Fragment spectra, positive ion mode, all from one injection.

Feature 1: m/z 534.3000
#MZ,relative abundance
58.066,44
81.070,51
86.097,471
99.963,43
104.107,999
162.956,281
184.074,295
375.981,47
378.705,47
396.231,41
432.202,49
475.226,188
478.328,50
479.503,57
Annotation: Mass differences fit C3H9N to 475.226. By mass alone: 104.107 C5H14NO+, 86.097 C5H12N+, 81.070 C6H9+. Possible markers: 104.107 (choline). Ranked ion formulas (unconfirmed): C28H44N3O5S+ (score 0.19, explains 66%). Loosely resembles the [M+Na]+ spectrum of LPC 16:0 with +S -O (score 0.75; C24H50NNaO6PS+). Retention time: 6.1 min.

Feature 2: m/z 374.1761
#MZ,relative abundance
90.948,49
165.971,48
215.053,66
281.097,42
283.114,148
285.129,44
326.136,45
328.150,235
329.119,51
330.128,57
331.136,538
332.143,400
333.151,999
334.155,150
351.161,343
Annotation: Reads as metal adduct ion. Estimated probability 0.58. Retention time: 6.2 min.

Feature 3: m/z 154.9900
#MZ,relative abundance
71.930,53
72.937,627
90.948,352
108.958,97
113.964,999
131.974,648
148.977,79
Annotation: Reads as inorganic or metal-containing ion. Estimated probability 0.80. Retention time: 6.1 min.

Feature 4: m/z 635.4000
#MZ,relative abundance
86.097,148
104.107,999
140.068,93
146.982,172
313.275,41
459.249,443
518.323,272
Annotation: By mass alone: 104.107 C5H14NO+, 86.097 C5H12N+. Possible markers: 104.107 (choline). Retention time: 6.2 min.

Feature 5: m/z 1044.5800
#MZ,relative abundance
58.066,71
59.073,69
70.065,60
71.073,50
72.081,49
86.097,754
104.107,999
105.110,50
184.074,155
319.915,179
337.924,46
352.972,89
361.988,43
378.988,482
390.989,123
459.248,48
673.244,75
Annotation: By mass alone: 104.107 C5H14NO+, 86.097 C5H12N+, 70.065 C4H8N+, 58.066 C3H8N+. Possible markers: 104.107 (choline). Retention time: 6.2 min.

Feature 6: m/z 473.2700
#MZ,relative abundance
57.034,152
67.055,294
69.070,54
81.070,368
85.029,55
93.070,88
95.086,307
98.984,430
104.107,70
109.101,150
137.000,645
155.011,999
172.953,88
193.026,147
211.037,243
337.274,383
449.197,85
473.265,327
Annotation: By mass alone: 109.101 C8H13+, 104.107 C5H14NO+, 95.086 C7H11+, 93.070 C7H9+, 85.029 C4H5O2+, 81.070 C6H9+, 69.070 C5H9+, 67.055 C5H7+, 57.034 C3H5O+. Retention time: 6.2 min.

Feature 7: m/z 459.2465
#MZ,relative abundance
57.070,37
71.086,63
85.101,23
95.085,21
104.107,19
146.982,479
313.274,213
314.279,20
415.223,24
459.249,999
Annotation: Tentative composition C21H41NaO7P+. Estimated probability 0.59. Retention time: 6.2 min.
Peak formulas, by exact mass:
- 57.070 C4H9+
- 71.086 C5H11+
- 85.101 C6H13+
- 95.085 C7H11+
- 146.982 C2H5NaO4P+
- 313.274 C19H37O3+ (loss of C2H4NaO4P)
- 415.223 C19H37NaO6P+ (loss of C2H4O)
- 459.249 C21H41NaO7P+ (precursor)
Candidates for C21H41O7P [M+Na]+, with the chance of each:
- 12% CCCCCCCCCCCCCCCC(=O)OCC(O)COP1(=O)OCCO1 (in silico)
- 88% something else

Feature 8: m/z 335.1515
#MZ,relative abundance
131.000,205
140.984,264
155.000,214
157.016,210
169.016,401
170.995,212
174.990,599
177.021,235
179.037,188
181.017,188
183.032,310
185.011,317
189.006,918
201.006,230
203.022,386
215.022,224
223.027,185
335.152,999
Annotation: Likely nickel adduct ion: NiC16H27N3O+. Estimated probability 0.84. Retention time: 6.2 min.

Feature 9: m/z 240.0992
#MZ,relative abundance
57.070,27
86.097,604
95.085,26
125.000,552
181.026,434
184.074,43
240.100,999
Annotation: [M]+ of C8H19NO5P; a weak lead is C[N+](C)(C)CCOP(=O)(O)OCCC=O or something close to it. Class: Organic phosphoric acids and derivatives. Estimated probability 0.50. Retention time: 6.1 min.
Peak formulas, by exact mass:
- 57.070 C4H9+ (loss of C4H10NO5P)
- 86.097 C5H12N+ (loss of C3H7O5P)
- 95.085 C7H11+ (loss of CH8NO5P)
- 125.000 C2H6O4P+ (loss of C6H13NO)
- 181.026 C5H10O5P+ (loss of C3H9N)
- 184.074 C5H15NO4P+ (loss of C3H4O)
- 240.100 C8H19NO5P+ (precursor)
Candidates, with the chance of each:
- 30% Glycero-3-phosphocholine, C[N+](C)(C)CCOP(=O)([O-])OCC(O)CO as [M+H-H2O]+
- 21% C[N+](C)(C)CCOP(=O)(O)OCCC=O as [M]+
- 6% C[N+](C)(C)CCOP(=O)([O-])OCC1CO1 as [M+H]+
- 6% 2-oxopropyl 2-(trimethylazaniumyl)ethyl phosphate, CC(=O)COP(=O)([O-])OCC[N+](C)(C)C as [M]+
- 37% something else

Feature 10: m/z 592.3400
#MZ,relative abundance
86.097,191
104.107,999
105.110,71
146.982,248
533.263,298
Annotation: Likely the lipid LPC 22:5 (C30H52NO7P, [M+Na]+). Estimated probability 0.89. Retention time: 6.1 min.
Peak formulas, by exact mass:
- 86.097 C5H12N+
- 104.107 C5H14NO+
- 146.982 C2H5NaO4P+
- 533.263 C27H43NaO7P+ (loss of C3H9N)

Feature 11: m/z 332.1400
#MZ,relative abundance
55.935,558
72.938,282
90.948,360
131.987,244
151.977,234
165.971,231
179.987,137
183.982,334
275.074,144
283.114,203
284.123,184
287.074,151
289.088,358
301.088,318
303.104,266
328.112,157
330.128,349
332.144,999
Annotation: Likely iron adduct ion: FeC14H27N3ONa+. Estimated probability 0.72. Retention time: 6.2 min.

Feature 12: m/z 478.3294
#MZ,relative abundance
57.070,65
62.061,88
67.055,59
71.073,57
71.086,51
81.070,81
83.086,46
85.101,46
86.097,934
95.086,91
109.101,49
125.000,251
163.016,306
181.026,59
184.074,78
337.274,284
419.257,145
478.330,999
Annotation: Likely the lipid LPC 16:0 (C24H50NO7P, [M+H-H2O]+). Estimated probability 0.80. Retention time: 6.1 min.
Peak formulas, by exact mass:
- 57.070 C4H9+
- 62.061 C2H8NO+
- 67.055 C5H7+
- 71.086 C5H11+
- 81.070 C6H9+
- 83.086 C6H11+
- 85.101 C6H13+
- 86.097 C5H12N+
- 95.086 C7H11+
- 109.101 C8H13+
- 125.000 C2H6O4P+
- 163.016 C5H8O4P+
- 181.026 C5H10O5P+
- 184.074 C5H15NO4P+
- 337.274 C21H37O3+ (loss of C3H12NO3P)
- 419.257 C21H40O6P+ (loss of C3H9N)
- 478.330 C24H49NO6P+ (precursor)

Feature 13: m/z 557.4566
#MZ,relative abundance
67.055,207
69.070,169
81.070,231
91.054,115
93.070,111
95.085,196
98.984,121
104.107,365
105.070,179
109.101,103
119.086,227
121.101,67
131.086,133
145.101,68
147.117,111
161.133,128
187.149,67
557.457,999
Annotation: Composition C36H61O4+; not identified further. This scan alone may not settle the call. Estimated probability 0.94. Retention time: 6.3 min.
Peak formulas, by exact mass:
- 67.055 C5H7+
- 69.070 C5H9+
- 81.070 C6H9+
- 91.054 C7H7+
- 93.070 C7H9+
- 95.085 C7H11+
- 105.070 C8H9+
- 109.101 C8H13+
- 119.086 C9H11+
- 121.101 C9H13+
- 131.086 C10H11+
- 145.101 C11H13+
- 147.117 C11H15+
- 161.133 C12H17+
- 187.149 C14H19+
- 557.457 C36H61O4+ (precursor)

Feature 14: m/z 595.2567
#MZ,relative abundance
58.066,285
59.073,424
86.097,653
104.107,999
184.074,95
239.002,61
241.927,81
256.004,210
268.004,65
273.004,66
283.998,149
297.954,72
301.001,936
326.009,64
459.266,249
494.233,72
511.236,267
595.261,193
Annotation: By mass alone: 104.107 C5H14NO+, 86.097 C5H12N+, 58.066 C3H8N+. Possible markers: 104.107 (choline). Retention time: 6.2 min.

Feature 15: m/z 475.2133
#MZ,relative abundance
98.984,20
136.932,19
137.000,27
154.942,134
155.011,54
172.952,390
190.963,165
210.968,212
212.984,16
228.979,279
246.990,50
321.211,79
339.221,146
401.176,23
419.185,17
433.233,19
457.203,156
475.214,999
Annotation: Mass differences fit H2O to 457.203. Ranked ion formulas (unconfirmed): C24H36NaO6S+ (score 0.21, explains 78%); C23H37Cl2N2O4+ (score 0.12, explains 88%). Retention time: 6.3 min.

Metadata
Organism: Mus musculus
Instrument: Q Exactive
Sample: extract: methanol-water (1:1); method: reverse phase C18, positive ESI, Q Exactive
Dataset: ABX 3D Mouse Plates 1-16
MassIVE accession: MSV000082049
